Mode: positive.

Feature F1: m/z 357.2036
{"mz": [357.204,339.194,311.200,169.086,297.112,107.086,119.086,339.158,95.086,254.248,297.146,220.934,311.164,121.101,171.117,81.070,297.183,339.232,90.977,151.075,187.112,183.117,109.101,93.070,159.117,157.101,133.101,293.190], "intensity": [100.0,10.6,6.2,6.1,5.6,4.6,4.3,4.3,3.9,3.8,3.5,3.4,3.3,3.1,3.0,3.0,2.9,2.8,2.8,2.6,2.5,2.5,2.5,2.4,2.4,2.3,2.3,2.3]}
Best ion formula, uncertain: C20H30NaO4+. Estimated probability 0.87. Elutes at 531 s.
Peak assignments: 81.070 = C6H9+; 93.070 = C7H9+; 95.086 = C7H11+; 107.086 = C8H11+; 109.101 = C8H13+; 119.086 = C9H11+; 121.101 = C9H13+; 133.101 = C10H13+; 151.075 = C9H11O2+; 157.101 = C12H13+; 159.117 = C12H15+; 169.086 = C9H13O3+; 171.117 = C13H15+; 183.117 = C14H15+; 187.112 = C13H15O+; 297.146 = C17H22NaO3+ loss of C3H8O; 297.183 = C18H26NaO2+ loss of C2H4O2; 339.194 = C20H28NaO3+ loss of H2O; 357.204 = C20H30NaO4+ (precursor)

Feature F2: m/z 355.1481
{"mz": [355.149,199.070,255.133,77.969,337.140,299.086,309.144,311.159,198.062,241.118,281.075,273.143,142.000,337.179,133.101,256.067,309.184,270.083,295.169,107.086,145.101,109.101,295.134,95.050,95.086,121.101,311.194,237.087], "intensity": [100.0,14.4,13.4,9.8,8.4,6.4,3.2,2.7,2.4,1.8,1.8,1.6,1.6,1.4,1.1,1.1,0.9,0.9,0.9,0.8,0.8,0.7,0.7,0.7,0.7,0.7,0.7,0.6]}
Precursor loses H2O to 337.140, CO2 to 311.159, CH2O2 to 309.144, C4H8 to 299.086. Low-mass fragments fit 133.101 C10H13+, 109.101 C8H13+, 107.086 C8H11+. Formula: undetermined. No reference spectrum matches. Elutes at 534 s.

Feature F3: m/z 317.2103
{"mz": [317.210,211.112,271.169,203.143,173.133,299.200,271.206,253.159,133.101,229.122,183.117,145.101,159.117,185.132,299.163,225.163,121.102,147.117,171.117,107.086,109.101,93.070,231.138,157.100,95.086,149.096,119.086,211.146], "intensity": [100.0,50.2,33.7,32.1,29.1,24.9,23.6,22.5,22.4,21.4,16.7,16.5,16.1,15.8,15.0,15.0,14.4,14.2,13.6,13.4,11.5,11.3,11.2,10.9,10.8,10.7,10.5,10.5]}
Ion formula C20H29O3+; adduct and structure open. Estimated probability 1.00. Elutes at 537 s.
Peak assignments: 93.070 = C7H9+; 95.086 = C7H11+; 107.086 = C8H11+; 109.101 = C8H13+; 119.086 = C9H11+; 121.102 = C9H13+; 133.101 = C10H13+; 145.101 = C11H13+; 147.117 = C11H15+; 149.096 = C10H13O+; 159.117 = C12H15+; 171.117 = C13H15+; 173.133 = C13H17+; 183.117 = C14H15+; 185.132 = C14H17+; 203.143 = C14H19O+; 229.122 = C15H17O2+ loss of C5H12O; 231.138 = C15H19O2+ loss of C5H10O; 253.159 = C18H21O+ loss of C2H8O2; 271.169 = C18H23O2+ loss of C2H6O; 271.206 = C19H27O+ loss of CH2O2; 317.210 = C20H29O3+ (precursor)

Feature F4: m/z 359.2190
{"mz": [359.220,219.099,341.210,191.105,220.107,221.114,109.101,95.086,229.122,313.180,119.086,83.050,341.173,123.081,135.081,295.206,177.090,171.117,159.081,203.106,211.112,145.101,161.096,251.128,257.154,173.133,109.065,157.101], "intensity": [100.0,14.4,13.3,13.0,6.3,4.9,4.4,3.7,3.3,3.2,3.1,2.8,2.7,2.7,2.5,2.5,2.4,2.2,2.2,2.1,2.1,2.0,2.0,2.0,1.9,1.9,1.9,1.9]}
Best ion formula, uncertain: C20H32NaO4+. Estimated probability 0.87. Elutes at 537 s.
Peak assignments: 83.050 = C5H7O+; 95.086 = C7H11+; 109.065 = C7H9O+; 109.101 = C8H13+; 119.086 = C9H11+; 123.081 = C8H11O+; 145.101 = C11H13+; 157.101 = C12H13+; 159.081 = C11H11O+; 161.096 = C11H13O+; 171.117 = C13H15+; 173.133 = C13H17+; 177.090 = C9H14NaO2+; 191.105 = C10H16NaO2+; 219.099 = C11H16NaO3+; 251.128 = C14H19O4+; 257.154 = C17H21O2+; 341.210 = C20H30NaO3+ loss of H2O; 359.220 = C20H32NaO4+ (precursor)

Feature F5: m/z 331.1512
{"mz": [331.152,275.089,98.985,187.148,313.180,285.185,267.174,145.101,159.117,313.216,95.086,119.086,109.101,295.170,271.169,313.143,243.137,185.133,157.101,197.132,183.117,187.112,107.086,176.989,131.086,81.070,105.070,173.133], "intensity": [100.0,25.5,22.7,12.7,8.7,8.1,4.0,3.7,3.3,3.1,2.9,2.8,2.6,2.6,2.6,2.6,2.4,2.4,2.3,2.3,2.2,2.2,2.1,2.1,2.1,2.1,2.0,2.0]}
Best ion formula, uncertain: C17H24NaO5+. Estimated probability 0.65. Elutes at 541 s.
Peak assignments: 81.070 = C6H9+; 95.086 = C7H11+; 105.070 = C8H9+; 107.086 = C8H11+; 109.101 = C8H13+; 119.086 = C9H11+; 131.086 = C10H11+; 145.101 = C11H13+; 157.101 = C12H13+; 159.117 = C12H15+; 173.133 = C13H17+; 183.117 = C14H15+; 185.133 = C14H17+; 187.112 = C13H15O+; 187.148 = C14H19+; 197.132 = C15H17+; 275.089 = C13H16NaO5+ loss of C4H8; 331.152 = C17H24NaO5+ (precursor)

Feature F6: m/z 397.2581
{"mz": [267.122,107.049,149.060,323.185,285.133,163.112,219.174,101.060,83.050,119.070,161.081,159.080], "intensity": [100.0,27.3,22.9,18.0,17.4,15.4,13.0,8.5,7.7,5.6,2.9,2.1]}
Likely CC(C)(C)c1cc(CCC(=O)OCC(CO)(CO)CO)cc(C(C)(C)C)c1O (C22H36O6, [M+H]+). Likely class: Fatty Acyls. Estimated probability 0.71. Elutes at 542 s.
Peak assignments: 83.050 = C5H7O+; 101.060 = C5H9O2+; 107.049 = C7H7O+ hydroxybenzyl; 119.070 = C5H11O3+ (piece *CC(CO)(CO)CO); 149.060 = C9H9O2+; 163.112 = C11H15O+; 219.174 = C15H23O+ (piece *Cc1cc(C(C)(C)C)c(O)c(C(C)(C)C)c1); 267.122 = C14H19O5+; 285.133 = C14H21O6+
Candidates for C22H36O6 [M+H]+, with the chance of each: 0.71 CC(C)(C)c1cc(CCC(=O)OCC(CO)(CO)CO)cc(C(C)(C)C)c1O; 0.03 CC(C)(C)c1cc(CCC(=O)C(O)C(CO)(CO)CO)cc(C(C)(C)C)c1O; 0.26 other

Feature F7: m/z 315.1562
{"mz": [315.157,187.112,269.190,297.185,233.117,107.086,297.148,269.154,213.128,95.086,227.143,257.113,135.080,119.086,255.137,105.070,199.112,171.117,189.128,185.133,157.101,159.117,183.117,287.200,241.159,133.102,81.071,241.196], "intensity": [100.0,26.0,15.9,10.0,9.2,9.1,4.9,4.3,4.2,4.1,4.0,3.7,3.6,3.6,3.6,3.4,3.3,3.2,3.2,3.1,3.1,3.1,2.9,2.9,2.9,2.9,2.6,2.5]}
Best ion formula, uncertain: C17H24NaO4+. Estimated probability 0.83. Elutes at 544 s.
Peak assignments: 81.071 = C6H9+; 95.086 = C7H11+; 105.070 = C8H9+; 107.086 = C8H11+; 119.086 = C9H11+; 133.102 = C10H13+; 157.101 = C12H13+; 159.117 = C12H15+; 171.117 = C13H15+; 183.117 = C14H15+; 185.133 = C14H17+; 187.112 = C13H15O+; 189.128 = C13H17O+; 199.112 = C14H15O+; 213.128 = C15H17O+; 227.143 = C16H19O+ loss of CH5NaO3; 233.117 = C14H17O3+ loss of C3H7NaO; 241.159 = C17H21O+ loss of H3NaO3; 315.157 = C17H24NaO4+ (precursor)
Candidates for C17H24O4 [M+Na]+, with the chance of each: 0.29 Trichodermin, CC(=O)OC1CC2OC3C=C(C)CCC3(C)C1(C)C21CO1; 0.71 other

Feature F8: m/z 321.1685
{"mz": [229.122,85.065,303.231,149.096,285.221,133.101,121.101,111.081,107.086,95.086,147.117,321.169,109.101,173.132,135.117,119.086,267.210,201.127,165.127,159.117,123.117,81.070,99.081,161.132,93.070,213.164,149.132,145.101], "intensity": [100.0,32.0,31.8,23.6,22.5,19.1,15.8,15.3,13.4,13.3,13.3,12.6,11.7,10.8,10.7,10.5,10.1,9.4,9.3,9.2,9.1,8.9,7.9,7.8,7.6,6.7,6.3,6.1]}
Low-mass fragments fit 173.132 C13H17+, 165.127 C11H17O+, 161.132 C12H17+, 159.117 C12H15+, 149.132 C11H17+, 149.096 C10H13O+, 147.117 C11H15+, 145.101 C11H13+, 135.117 C10H15+, 133.101 C10H13+, 123.117 C9H15+, 121.101 C9H13+, 119.086 C9H11+, 111.081 C7H11O+, 109.101 C8H13+, 107.086 C8H11+, 99.081 C6H11O+, 95.086 C7H11+, 93.070 C7H9+, 85.065 C5H9O+, 81.070 C6H9+. Formula: undetermined. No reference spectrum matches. Elutes at 544 s.

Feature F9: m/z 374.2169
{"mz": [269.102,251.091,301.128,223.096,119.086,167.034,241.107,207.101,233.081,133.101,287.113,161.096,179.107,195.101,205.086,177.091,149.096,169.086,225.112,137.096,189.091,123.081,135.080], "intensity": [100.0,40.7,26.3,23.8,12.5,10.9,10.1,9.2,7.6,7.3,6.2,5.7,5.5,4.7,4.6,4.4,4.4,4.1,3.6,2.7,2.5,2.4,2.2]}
C18H32NO7+; most likely C18H28O7 as [M+NH4]+. No structure assigned. Much of the strong signal is not assigned to this ion. Elutes at 545 s.

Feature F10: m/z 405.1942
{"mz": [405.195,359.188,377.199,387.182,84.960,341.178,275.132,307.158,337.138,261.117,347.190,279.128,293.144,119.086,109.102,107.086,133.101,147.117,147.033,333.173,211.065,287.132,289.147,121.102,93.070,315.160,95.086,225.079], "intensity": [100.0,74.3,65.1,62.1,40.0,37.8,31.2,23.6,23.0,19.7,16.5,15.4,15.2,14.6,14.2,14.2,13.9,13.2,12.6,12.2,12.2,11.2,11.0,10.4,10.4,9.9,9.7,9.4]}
Low-mass fragments fit 147.117 C11H15+, 133.101 C10H13+, 121.102 C9H13+, 119.086 C9H11+, 109.102 C8H13+, 107.086 C8H11+, 95.086 C7H11+, 93.070 C7H9+. Formula: undetermined. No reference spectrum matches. Elutes at 548 s.

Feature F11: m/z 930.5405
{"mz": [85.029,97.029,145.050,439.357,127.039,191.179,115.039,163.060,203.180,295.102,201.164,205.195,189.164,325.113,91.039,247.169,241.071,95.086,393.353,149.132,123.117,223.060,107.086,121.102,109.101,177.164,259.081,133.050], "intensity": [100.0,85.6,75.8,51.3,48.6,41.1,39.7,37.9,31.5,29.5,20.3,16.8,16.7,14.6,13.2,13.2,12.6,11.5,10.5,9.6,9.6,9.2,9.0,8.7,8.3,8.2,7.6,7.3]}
Tentatively CC1(C)CCC2(C(=O)O)CCC3(C)C(=CCC4C5(C)CCC(OC6OC(COC7OCC(O)C(O)C7O)C(O)C(O)C6OC6OC(CO)C(O)C(O)C6O)C(C)(C)C5CCC43C)C2C1 or a related isomer (C47H76O17, [M+NH4]+). Likely class: Prenol lipids. Estimated probability 0.52. Elutes at 549 s.
Peak assignments: 85.029 = C4H5O2+; 91.039 = C3H7O3+; 95.086 = C7H11+; 97.029 = C5H5O2+; 107.086 = C8H11+; 109.101 = C8H13+; 115.039 = C5H7O3+; 121.102 = C9H13+; 123.117 = C9H15+; 127.039 = C6H7O3+; 133.050 = C5H9O4+; 145.050 = C6H9O4+; 149.132 = C11H17+; 163.060 = C6H11O5+; 177.164 = C13H21+; 189.164 = C14H21+; 191.179 = C14H23+; 201.164 = C15H21+; 203.180 = C15H23+; 205.195 = C15H25+; 223.060 = C11H11O5+; 241.071 = C11H13O6+; 247.169 = C16H23O2+; 295.102 = C11H19O9+; 325.113 = C12H21O10+; 393.353 = C29H45+; 439.357 = C30H47O2+

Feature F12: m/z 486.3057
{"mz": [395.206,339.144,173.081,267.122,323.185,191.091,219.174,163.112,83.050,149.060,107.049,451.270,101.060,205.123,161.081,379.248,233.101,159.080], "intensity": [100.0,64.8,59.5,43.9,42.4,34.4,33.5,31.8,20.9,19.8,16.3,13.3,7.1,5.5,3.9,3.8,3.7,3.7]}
C25H44NO8+; most likely C25H40O8 as [M+NH4]+. No structure assigned. Estimated probability 0.78. Elutes at 550 s.
Peak assignments: 83.050 = C5H7O+; 101.060 = C5H9O2+; 107.049 = C7H7O+; 149.060 = C9H9O2+; 163.112 = C11H15O+; 173.081 = C8H13O4+; 191.091 = C8H15O5+; 205.123 = C13H17O2+; 219.174 = C15H23O+; 267.122 = C14H19O5+; 323.185 = C18H27O5+; 451.270 = C25H39O7+ loss of H2O + NH3

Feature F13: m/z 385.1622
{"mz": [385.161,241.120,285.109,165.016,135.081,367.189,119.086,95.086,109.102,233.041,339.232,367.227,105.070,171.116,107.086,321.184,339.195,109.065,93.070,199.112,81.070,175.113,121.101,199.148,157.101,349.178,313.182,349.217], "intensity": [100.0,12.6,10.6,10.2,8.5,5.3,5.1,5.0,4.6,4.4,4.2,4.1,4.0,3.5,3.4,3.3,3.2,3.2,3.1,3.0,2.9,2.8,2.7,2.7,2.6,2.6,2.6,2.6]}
Low-mass fragments fit 157.101 C12H13+, 121.101 C9H13+, 119.086 C9H11+, 109.102 C8H13+, 109.065 C7H9O+, 107.086 C8H11+, 105.070 C8H9+, 95.086 C7H11+, 93.070 C7H9+, 81.070 C6H9+. Formula: undetermined. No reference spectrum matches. Elutes at 554 s.

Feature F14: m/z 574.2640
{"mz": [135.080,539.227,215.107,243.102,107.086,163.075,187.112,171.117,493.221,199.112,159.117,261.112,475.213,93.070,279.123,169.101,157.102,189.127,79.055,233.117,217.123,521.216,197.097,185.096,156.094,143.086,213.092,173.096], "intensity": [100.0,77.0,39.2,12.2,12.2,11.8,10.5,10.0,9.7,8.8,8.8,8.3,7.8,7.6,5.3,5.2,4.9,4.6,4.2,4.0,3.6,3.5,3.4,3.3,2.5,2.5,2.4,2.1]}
C30H40NO10+; most likely C30H36O10 as [M+NH4]+. No structure assigned. Estimated probability 0.77. Elutes at 557 s.
Peak assignments: 79.055 = C6H7+; 93.070 = C7H9+; 107.086 = C8H11+; 157.102 = C12H13+; 159.117 = C12H15+; 163.075 = C10H11O2+; 169.101 = C13H13+; 171.117 = C13H15+; 187.112 = C13H15O+; 189.127 = C13H17O+; 199.112 = C14H15O+; 215.107 = C14H15O2+; 243.102 = C15H15O3+; 261.112 = C15H17O4+; 279.123 = C15H19O5+; 475.213 = C29H31O6+ loss of CH9NO4; 539.227 = C30H35O9+ loss of H2O + NH3

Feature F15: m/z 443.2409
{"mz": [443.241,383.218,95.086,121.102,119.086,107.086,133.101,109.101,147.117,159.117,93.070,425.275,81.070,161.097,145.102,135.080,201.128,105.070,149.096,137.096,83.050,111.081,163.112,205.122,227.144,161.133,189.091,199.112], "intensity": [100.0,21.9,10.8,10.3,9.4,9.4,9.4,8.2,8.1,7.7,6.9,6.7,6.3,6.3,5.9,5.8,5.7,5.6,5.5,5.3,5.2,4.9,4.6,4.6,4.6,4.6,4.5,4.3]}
Low-mass fragments fit 163.112 C11H15O+, 161.133 C12H17+, 159.117 C12H15+, 149.096 C10H13O+, 147.117 C11H15+, 145.102 C11H13+, 137.096 C9H13O+, 133.101 C10H13+, 121.102 C9H13+, 119.086 C9H11+, 111.081 C7H11O+, 109.101 C8H13+, 107.086 C8H11+, 105.070 C8H9+, 95.086 C7H11+, 93.070 C7H9+, 83.050 C5H7O+, 81.070 C6H9+. Formula: undetermined. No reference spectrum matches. Elutes at 558 s.

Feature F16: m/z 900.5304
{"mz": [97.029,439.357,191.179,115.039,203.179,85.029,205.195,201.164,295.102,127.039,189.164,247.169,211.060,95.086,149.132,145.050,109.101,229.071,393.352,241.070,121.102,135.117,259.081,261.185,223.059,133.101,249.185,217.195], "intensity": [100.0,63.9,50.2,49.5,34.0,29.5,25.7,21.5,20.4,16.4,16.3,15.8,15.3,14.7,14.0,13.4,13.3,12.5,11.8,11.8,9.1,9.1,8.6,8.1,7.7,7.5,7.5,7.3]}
Tentatively CC1(C)CCC2(C(=O)O)CCC3(C)C(=CCC4C5(C)CCC(OC6OCC(O)C(O)C6OC6OCC(O)C(OC7OC(CO)C(O)C(O)C7O)C6O)C(C)(C)C5CCC43C)C2C1 or a related isomer (C46H74O16, [M+NH4]+). Estimated probability 0.52. Elutes at 559 s.
Peak assignments: 85.029 = C4H5O2+; 95.086 = C7H11+; 97.029 = C5H5O2+; 109.101 = C8H13+; 115.039 = C5H7O3+; 121.102 = C9H13+; 127.039 = C6H7O3+; 133.101 = C10H13+; 135.117 = C10H15+; 145.050 = C6H9O4+; 149.132 = C11H17+; 189.164 = C14H21+; 191.179 = C14H23+; 201.164 = C15H21+; 203.179 = C15H23+; 205.195 = C15H25+; 211.060 = C10H11O5+; 217.195 = C16H25+; 229.071 = C10H13O6+; 241.070 = C11H13O6+; 247.169 = C16H23O2+; 249.185 = C16H25O2+; 261.185 = C17H25O2+; 295.102 = C11H19O9+; 393.352 = C29H45+; 439.357 = C30H47O2+

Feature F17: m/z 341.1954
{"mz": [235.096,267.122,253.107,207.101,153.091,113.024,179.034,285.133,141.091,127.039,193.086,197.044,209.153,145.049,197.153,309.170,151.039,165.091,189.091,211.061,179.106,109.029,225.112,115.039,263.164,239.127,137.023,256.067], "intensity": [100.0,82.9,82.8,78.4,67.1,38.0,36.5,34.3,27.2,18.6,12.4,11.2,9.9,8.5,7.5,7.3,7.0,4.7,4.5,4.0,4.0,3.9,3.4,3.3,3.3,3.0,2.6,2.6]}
Ion formula C18H29O6+; adduct and structure open. Estimated probability 0.91. Elutes at 562 s.
Peak assignments: 113.024 = C5H5O3+; 127.039 = C6H7O3+; 141.091 = C8H13O2+; 145.049 = C6H9O4+; 151.039 = C8H7O3+; 153.091 = C9H13O2+; 165.091 = C10H13O2+; 179.034 = C9H7O4+; 179.106 = C11H15O2+; 193.086 = C11H13O3+; 197.044 = C9H9O5+; 197.153 = C12H21O2+; 207.101 = C12H15O3+; 209.153 = C13H21O2+; 211.061 = C10H11O5+; 253.107 = C13H17O5+ loss of C5H12O; 267.122 = C14H19O5+ loss of C4H10O; 285.133 = C14H21O6+ loss of C4H8; 309.170 = C17H25O5+ loss of CH4O

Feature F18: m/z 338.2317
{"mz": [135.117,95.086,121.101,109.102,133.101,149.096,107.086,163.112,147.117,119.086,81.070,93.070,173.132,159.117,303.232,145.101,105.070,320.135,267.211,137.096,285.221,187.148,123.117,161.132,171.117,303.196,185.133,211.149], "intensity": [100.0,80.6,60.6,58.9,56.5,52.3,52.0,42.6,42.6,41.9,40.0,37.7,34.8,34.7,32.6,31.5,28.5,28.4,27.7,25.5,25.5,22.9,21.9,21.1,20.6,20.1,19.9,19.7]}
Best ion formula, uncertain: C19H32NO4+. Estimated probability 0.84. Elutes at 564 s.
Peak assignments: 81.070 = C6H9+; 93.070 = C7H9+; 95.086 = C7H11+; 105.070 = C8H9+; 107.086 = C8H11+; 109.102 = C8H13+; 119.086 = C9H11+; 121.101 = C9H13+; 123.117 = C9H15+; 133.101 = C10H13+; 135.117 = C10H15+; 137.096 = C9H13O+; 145.101 = C11H13+; 147.117 = C11H15+; 149.096 = C10H13O+; 159.117 = C12H15+; 161.132 = C12H17+; 163.112 = C11H15O+; 171.117 = C13H15+; 173.132 = C13H17+; 185.133 = C14H17+; 187.148 = C14H19+; 211.149 = C16H19+; 303.196 = C19H27O3+ loss of H2O + NH3

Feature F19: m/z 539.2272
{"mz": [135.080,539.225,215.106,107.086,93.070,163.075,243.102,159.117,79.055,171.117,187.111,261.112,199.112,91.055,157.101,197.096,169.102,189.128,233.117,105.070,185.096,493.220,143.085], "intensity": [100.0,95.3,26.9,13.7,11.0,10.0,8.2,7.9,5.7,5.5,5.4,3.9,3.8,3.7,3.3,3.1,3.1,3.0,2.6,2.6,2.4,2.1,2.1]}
Low-mass fragments fit 171.117 C13H15+, 159.117 C12H15+, 107.086 C8H11+, 93.070 C7H9+, 79.055 C6H7+. Formula: undetermined. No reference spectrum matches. Elutes at 565 s.

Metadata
Source given for the study: environmental samples
MS platform: Q Exactive
Preparation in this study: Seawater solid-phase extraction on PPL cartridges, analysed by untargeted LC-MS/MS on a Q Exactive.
Material: coastal sea water DOM
Extract: PPL solid-phase extraction
Study: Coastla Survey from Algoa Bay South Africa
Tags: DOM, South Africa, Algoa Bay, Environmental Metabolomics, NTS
